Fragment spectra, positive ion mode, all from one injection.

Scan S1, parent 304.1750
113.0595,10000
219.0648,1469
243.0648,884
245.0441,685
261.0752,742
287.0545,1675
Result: [M+NH4]+ of C14H22O6; best candidate, uncertain: C=C(C)C(=O)OCCOCCOCCOC(=O)C(=C)C. Class: Carboxylic acids and derivatives. It comes off at 3.2 min.
Possible structures for C14H22O6 [M+NH4]+ (probability): C=C(C)C(=O)OCCOCCOCCOC(=O)C(=C)C, p=0.62 | not listed, p=0.38
Fragment ions: 113.0595 = C6H9O2+ (C8H17NO4 lost)

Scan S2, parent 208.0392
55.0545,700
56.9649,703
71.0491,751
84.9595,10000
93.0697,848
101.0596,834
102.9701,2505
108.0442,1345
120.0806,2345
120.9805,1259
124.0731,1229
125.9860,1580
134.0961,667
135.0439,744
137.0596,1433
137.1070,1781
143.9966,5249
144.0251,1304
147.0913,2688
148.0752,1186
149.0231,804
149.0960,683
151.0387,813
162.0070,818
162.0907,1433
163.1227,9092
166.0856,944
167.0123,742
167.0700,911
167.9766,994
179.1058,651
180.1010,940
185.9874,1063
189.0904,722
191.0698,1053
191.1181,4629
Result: By mass alone: 71.0491 C4H7O+, 55.0545 C4H7+. It comes off at 3.3 min.

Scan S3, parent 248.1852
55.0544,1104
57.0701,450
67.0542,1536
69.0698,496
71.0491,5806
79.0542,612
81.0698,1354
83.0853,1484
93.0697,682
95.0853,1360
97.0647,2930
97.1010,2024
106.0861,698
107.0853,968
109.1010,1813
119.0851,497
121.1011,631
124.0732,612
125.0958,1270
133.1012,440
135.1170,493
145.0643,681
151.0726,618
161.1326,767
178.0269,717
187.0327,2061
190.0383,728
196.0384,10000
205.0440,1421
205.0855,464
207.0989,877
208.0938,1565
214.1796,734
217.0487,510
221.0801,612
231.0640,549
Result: Ion C12H26NO4+, likely [M+NH4]+ of C12H22O4; structure open. It comes off at 3.3 min.
Fragment ions: 135.1170 = C10H15+ (C2H11NO4 lost) | 133.1012 = C10H13+ (C2H13NO4 lost) | 125.0958 = C8H13O+ (C4H13NO3 lost) | 119.0851 = C9H11+ (C3H15NO4 lost) | 109.1010 = C8H13+ (C4H13NO4 lost) | 107.0853 = C8H11+ (C4H15NO4 lost) | 97.1010 = C7H13+ (C5H13NO4 lost) | 97.0647 = C6H9O+ (C6H17NO3 lost) | 95.0853 = C7H11+ (C5H15NO4 lost) | 93.0697 = C7H9+ (C5H17NO4 lost) | 83.0853 = C6H11+ (C6H15NO4 lost) | 81.0698 = C6H9+ (C6H17NO4 lost) | 79.0542 = C6H7+ (C6H19NO4 lost) | 71.0491 = C4H7O+ (C8H19NO3 lost) | 69.0698 = C5H9+ (C7H17NO4 lost) | 67.0542 = C5H7+ (C7H19NO4 lost) | 57.0701 = C4H9+ (C8H17NO4 lost) | 55.0544 = C4H7+ (C8H19NO4 lost)

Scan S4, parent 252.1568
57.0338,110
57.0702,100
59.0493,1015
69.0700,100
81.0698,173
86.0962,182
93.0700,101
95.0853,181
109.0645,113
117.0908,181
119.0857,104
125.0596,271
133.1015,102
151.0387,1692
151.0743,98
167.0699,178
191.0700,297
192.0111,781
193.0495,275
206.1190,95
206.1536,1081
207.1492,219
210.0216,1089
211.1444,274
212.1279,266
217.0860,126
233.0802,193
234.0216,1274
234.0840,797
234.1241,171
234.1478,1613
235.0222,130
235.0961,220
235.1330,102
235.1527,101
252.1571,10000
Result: Best ion formula, uncertain: C12H23NNaO3+. This scan alone may not settle the call. It comes off at 3.3 min.

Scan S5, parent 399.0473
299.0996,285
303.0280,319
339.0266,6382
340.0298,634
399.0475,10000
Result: Ion C15H18Cl2N2NaO5+, likely [M+Na]+ of C15H18Cl2N2O5; structure open. Another ion of the same compound would help confirm this. It comes off at 3.3 min.
Fragment ions: 399.0475 = precursor | 339.0266 = C13H14Cl2N2NaO3+ (C2H4O2 lost) | 299.0996 = C14H16N2NaO4+ (CH2Cl2O lost)

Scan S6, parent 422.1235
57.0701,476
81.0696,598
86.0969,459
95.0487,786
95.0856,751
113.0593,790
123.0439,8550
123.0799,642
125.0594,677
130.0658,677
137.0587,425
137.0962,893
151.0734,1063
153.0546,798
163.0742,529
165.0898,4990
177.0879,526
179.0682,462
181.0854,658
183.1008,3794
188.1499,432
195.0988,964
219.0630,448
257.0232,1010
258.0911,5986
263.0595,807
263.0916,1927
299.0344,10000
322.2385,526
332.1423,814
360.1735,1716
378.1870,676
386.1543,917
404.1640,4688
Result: Likely metal adduct ion. It comes off at 3.3 min.

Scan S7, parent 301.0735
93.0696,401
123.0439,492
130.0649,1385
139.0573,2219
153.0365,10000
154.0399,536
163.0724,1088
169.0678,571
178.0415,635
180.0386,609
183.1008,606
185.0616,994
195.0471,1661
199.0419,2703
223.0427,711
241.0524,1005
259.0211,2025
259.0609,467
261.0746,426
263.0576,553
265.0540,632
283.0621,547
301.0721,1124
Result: Tentative formulas, best first: C13H17O6S+ (score 0.25, explains 61%). Neutral losses: C2H4O2 to 241.0524. By mass alone: 130.0649 C9H8N+. It comes off at 3.3 min.

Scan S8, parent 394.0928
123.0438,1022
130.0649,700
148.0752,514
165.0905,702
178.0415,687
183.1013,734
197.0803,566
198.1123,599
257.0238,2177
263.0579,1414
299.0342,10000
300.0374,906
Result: Ion C15H22Cl2N3O5+, likely [M+NH4]+ of C15H18Cl2N2O5; structure open. It comes off at 3.3 min.
Possible structures for C15H18Cl2N2O5 [M+NH4]+ (probability): CC(=O)Nc1ccc(C(O)C(COC(C)=O)NC(=O)C(Cl)Cl)cc1 (in silico), p=0.20 | not listed, p=0.80
Fragment ions: 299.0342 = C13H13Cl2N2O2+ (C2H9NO3 lost) | 263.0579 = C13H12ClN2O2+ (C2H10ClNO3 lost) | 257.0238 = C11H11Cl2N2O+ (C4H11NO4 lost) | 198.1123 = C10H16NO3+ (C5H6Cl2N2O2 lost) | 197.0803 = C10H13O4+ (C5H9Cl2N3O lost) | 183.1013 = C10H15O3+ | 178.0415 = C10H9ClN+ | 165.0905 = C10H13O2+ | 148.0752 = C9H10NO+ | 130.0649 = C9H8N+ | 123.0438 = C7H7O2+

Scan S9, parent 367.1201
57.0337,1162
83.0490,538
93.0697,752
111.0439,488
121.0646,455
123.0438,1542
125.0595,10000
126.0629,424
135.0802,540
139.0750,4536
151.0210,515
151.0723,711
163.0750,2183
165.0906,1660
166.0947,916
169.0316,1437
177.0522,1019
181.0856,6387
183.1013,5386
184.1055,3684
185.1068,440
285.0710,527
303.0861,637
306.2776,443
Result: By mass alone: 135.0802 C9H11O+, 125.0595 C7H9O2+, 123.0438 C7H7O2+, 93.0697 C7H9+, 83.0490 C5H7O+, 57.0337 C3H5O+. It comes off at 3.3 min.

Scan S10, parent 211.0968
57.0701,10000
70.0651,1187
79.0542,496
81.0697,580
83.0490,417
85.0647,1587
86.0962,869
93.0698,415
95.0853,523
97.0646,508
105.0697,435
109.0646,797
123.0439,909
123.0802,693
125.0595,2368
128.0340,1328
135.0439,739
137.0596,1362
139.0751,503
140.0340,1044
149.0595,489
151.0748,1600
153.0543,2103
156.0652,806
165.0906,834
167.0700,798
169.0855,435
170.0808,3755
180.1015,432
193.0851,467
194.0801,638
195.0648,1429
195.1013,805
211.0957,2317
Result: Neutral losses: C2H4O2 to 151.0748. By mass alone: 156.0652 C7H10NO3+, 153.0543 C8H9O3+, 140.0340 C6H6NO3+, 139.0751 C8H11O2+, 137.0596 C8H9O2+, 125.0595 C7H9O2+, 123.0802 C8H11O+, 123.0439 C7H7O2+, 109.0646 C7H9O+, 97.0646 C6H9O+, 95.0853 C7H11+, 85.0647 C5H9O+, 81.0697 C6H9+, 70.0651 C4H8N+, 57.0701 C4H9+. It comes off at 3.3 min.

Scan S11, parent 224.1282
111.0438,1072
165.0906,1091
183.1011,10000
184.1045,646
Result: The ion is C12H18NO3+. This scan alone may not settle the call. It comes off at 3.3 min.
Fragment ions: 183.1011 = C10H15O3+ (C2H3N lost) | 165.0906 = C10H13O2+ (C2H5NO lost) | 111.0438 = C6H7O2+ (C6H11NO lost)

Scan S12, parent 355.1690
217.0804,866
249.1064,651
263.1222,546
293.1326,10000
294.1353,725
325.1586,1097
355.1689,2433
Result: Best ion formula, uncertain: C12H24N6NaO5+. It comes off at 3.3 min.
Possible structures for C12H24N6O5 [M+Na]+ (probability): COCN(COC)c1nc(NCO)nc(N(COC)COC)n1, p=0.20 | COCNc1nc(N(CO)COC)nc(N(COC)COC)n1, p=0.15 | not listed, p=0.65
Fragment ions: 355.1689 = precursor | 325.1586 = C11H22N6NaO4+ (CH2O lost) | 293.1326 = C10H18N6NaO3+ (C2H6O2 lost) | 263.1222 = C9H16N6NaO2+ (C3H8O3 lost) | 249.1064 = C8H14N6NaO2+ (C4H10O3 lost)

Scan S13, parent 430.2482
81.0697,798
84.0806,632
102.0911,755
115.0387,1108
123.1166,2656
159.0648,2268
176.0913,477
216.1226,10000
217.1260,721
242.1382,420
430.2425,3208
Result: By mass alone: 159.0648 C7H11O4+, 123.1166 C9H15+, 115.0387 C5H7O3+, 102.0911 C5H12NO+, 84.0806 C5H10N+, 81.0697 C6H9+. It comes off at 3.3 min.

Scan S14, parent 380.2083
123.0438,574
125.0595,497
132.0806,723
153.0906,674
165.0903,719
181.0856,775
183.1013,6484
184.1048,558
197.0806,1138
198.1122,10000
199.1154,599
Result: Tentative formulas, best first: C17H34NO6S+ (score 0.18, explains 80%). By mass alone: 132.0806 C9H10N+, 123.0438 C7H7O2+. It comes off at 3.4 min.

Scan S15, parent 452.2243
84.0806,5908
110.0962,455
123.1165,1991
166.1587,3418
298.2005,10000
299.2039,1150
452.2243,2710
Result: [M+Na]+ of C21H35NO8; best candidate, uncertain: COC(=O)CCC(=O)OCCN1C(C)(C)CC(OC(=O)CCC(=O)OC)CC1(C)C. It comes off at 3.4 min.
Possible structures for C21H35NO8 [M+Na]+ (probability): COC(=O)CCC(=O)OCCN1C(C)(C)CC(OC(=O)CCC(=O)OC)CC1(C)C, p=0.52 | not listed, p=0.48
Fragment ions: 452.2243 = precursor | 298.2005 = C16H28NO4+ (C5H7NaO4 lost) | 166.1587 = C11H20N+ | 123.1165 = C9H15+ | 110.0962 = C7H12N+ | 84.0806 = C5H10N+

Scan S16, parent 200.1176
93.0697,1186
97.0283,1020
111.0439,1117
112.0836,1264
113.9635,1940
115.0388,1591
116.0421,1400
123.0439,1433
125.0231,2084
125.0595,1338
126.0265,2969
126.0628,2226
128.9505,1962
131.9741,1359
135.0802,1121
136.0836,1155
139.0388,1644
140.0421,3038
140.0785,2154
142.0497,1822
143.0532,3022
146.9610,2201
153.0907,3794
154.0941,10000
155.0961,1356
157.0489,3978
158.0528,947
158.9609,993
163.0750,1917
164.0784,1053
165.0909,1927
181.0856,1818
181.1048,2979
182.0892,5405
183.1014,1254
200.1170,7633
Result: By mass alone: 135.0802 C9H11O+, 93.0697 C7H9+. It comes off at 3.4 min.

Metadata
Organism: Alternaria
Mass spectrometer: Q Exactive
Preparation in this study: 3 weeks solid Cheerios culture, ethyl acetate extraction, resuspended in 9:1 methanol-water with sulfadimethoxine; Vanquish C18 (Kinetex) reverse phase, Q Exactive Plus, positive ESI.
Material: fungal culture extract
Extract: ethyl acetate
Method: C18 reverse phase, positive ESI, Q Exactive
Time: 3 weeks
Dataset: Chemical and Genetic Fungal Diversity
Tags: LCMS, ALTERNARIA
